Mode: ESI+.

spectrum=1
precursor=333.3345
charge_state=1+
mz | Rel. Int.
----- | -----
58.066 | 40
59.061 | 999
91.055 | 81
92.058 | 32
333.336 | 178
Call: The ion is C23H42N+. The selected precursor is its M+1 isotope peak. Elutes at 2.8 min. Energy setting: 35.

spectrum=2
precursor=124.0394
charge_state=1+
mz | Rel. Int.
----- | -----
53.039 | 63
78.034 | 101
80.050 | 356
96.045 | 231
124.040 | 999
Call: [M+H]+ of C6H5NO2; probably nicotinic acid, O=C(O)c1cccnc1 or a near isomer. Likely class: Pyridines and derivatives. Confidence 0.74. Elutes at 2.8 min. Energy setting: 35.
Peaks: 124.040 = C6H6NO2+ (precursor); 96.045 = C5H6NO+ (CO lost); 80.050 = C5H6N+ (CO2 lost); 78.034 = C5H4N+ (CH2O2 lost); 53.039 = C4H5+ (C2HNO2 lost)
Chance of each structure for C6H5NO2 [M+H]+: nicotinic acid, O=C(O)c1cccnc1 (48%); Isonicotinic acid, O=C(O)c1ccncc1 (7%); 1,4-dihydrofuro[3,4-b]pyrrol-6-one, O=C1OCc2cc[nH]c21 (3%); other (42%)

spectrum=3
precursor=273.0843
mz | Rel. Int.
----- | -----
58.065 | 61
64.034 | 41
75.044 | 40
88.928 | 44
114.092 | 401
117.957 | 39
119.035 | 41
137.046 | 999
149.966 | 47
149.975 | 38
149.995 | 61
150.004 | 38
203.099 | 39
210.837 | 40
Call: The ion is C10H9N8O2+. A better scan would help confirm this. Confidence 0.96. Elutes at 2.8 min. Energy setting: 35.
Peaks: 137.046 = C5H5N4O+ (C5H4N4O lost); 119.035 = C5H3N4+ (C5H6N4O2 lost)

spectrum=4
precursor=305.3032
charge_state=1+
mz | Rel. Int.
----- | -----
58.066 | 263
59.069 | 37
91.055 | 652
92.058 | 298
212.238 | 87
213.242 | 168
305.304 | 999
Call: The ion is C21H38N+. Likely class: Benzene and substituted derivatives. The selected precursor is its M+1 isotope peak. Confidence 0.98. Elutes at 2.8 min. Energy setting: 35.

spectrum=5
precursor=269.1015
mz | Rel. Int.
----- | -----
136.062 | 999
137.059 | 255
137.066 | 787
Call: No confident formula. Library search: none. The spectrum may be mixed. Elutes at 2.8 min. Energy setting: 35.

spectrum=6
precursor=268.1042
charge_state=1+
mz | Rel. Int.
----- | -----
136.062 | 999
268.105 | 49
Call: The ion is C10H14N5O4+. A better scan would help confirm this. Confidence 0.95. Elutes at 2.8 min. Energy setting: 35.
Peaks: 268.105 = C10H14N5O4+ (precursor); 136.062 = C5H6N5+ (C5H8O4 lost)
Chance of each structure for C10H13N5O4 [M+H]+: Adenosine, Nc1ncnc2c1ncn2C1OC(CO)C(O)C1O (31%); 2-(hydroxymethyl)-5-(2-imino-1H-purin-9-yl)oxolane-3,4-diol, N=c1nc2c(c[nH]1)ncn2C1OC(CO)C(O)C1O (6%); other (63%)

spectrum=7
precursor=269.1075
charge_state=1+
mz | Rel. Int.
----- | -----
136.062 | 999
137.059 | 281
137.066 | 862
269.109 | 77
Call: The ion is C10H14N5O4+. The selected precursor is its M+1 isotope peak. Confidence 0.95. Elutes at 2.8 min. Energy setting: 35.

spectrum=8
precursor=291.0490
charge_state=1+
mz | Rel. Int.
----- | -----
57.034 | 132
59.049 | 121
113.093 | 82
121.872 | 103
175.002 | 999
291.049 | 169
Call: Ranked ion formulas (unconfirmed): C8H12N4O6P+ (score 0.51, explains 74%). The first would be C8H11N4O6P as [M+H]+. Under C8H12N4O6P+: peaks explained: 59.049 C3H7O+, 57.034 C3H5O+. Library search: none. Elutes at 2.8 min. Energy setting: 35.

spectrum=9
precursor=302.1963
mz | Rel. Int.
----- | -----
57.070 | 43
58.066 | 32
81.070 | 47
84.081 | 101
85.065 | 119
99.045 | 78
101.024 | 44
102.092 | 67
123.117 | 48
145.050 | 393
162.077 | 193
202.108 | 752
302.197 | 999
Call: [M+H]+ of C15H27NO5, probably CC1(C)CC(O)CC(C)(C)N1CCOC(=O)CCC(=O)O. Confidence 0.73. Elutes at 2.8 min. Energy setting: 35.
Peaks: 302.197 = C15H28NO5+ (precursor); 202.108 = C9H16NO4+ (C6H12O lost); 162.077 = C6H12NO4+ (C9H16O lost); 145.050 = C6H9O4+ (C9H19NO lost); 123.117 = C9H15+ (C6H13NO5 lost); 102.092 = C5H12NO+; 101.024 = C4H5O3+; 99.045 = C5H7O2+; 85.065 = C5H9O+; 84.081 = C5H10N+ tetrahydropyridinium (piperidine type); 81.070 = C6H9+; 58.066 = C3H8N+; 57.070 = C4H9+
Chance of each structure for C15H27NO5 [M+H]+: CC1(C)CC(O)CC(C)(C)N1CCOC(=O)CCC(=O)O (73%); other (27%)

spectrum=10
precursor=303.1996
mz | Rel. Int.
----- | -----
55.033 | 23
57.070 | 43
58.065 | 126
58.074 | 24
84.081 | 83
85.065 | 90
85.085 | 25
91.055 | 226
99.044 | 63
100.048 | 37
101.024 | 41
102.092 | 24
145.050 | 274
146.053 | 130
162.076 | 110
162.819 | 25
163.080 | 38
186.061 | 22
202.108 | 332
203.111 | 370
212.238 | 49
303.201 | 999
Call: The ion is C15H28NO5+. The selected precursor is its M+1 isotope peak. Confidence 0.97. Elutes at 2.9 min. Energy setting: 35.

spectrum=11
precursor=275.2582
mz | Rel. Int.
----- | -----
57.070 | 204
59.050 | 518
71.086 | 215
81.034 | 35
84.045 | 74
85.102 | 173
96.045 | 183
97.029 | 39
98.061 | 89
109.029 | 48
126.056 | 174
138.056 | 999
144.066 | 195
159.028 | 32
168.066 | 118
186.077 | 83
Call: Likely formula C16H34O3 ([M+H]+, ion C16H35O3+). Much of the strong signal is not assigned to this ion. Elutes at 2.9 min. Energy setting: 35.

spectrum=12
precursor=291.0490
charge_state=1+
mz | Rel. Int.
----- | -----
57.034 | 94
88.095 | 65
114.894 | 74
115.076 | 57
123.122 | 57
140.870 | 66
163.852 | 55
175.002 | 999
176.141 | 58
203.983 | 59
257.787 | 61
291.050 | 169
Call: Ranked ion formulas (unconfirmed): C8H12N4O6P+ (score 0.19, explains 51%). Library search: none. Elutes at 2.9 min. Energy setting: 35.

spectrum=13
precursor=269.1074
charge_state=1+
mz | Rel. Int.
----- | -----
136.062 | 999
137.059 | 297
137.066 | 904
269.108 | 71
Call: The ion is C10H14N5O4+. The selected precursor is its M+1 isotope peak. Confidence 0.95. Elutes at 2.9 min. Energy setting: 35.

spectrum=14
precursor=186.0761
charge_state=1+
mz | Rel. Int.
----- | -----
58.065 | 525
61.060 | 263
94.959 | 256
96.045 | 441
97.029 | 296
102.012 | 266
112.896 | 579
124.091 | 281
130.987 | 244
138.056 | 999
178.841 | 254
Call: Ion formula probably C8H12NO4+. Confidence 0.75. Elutes at 2.9 min. Energy setting: 35.
Peaks: 138.056 = C7H8NO2+ (CH4O2 lost); 97.029 = C5H5O2+ (C3H7NO2 lost); 96.045 = C5H6NO+ (C3H6O3 lost); 58.065 = C3H8N+ (C5H4O4 lost)

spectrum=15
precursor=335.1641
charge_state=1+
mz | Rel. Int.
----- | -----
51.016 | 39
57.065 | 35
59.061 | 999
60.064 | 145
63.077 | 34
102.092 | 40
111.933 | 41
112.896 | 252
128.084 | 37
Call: Ranked ion formulas (unconfirmed): C14H27N2O5S+ (score 0.16, explains 46%). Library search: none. Elutes at 2.9 min. Energy setting: 35.

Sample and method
Sample origin: Vibrio cholerae
Mass spectrometer: Thermo Fusion Orbitrap
This injection: material: bacterial cells; strain: N16961 background; method: hilic pos; sample source: Bacterial origin; factor: mutanat
Data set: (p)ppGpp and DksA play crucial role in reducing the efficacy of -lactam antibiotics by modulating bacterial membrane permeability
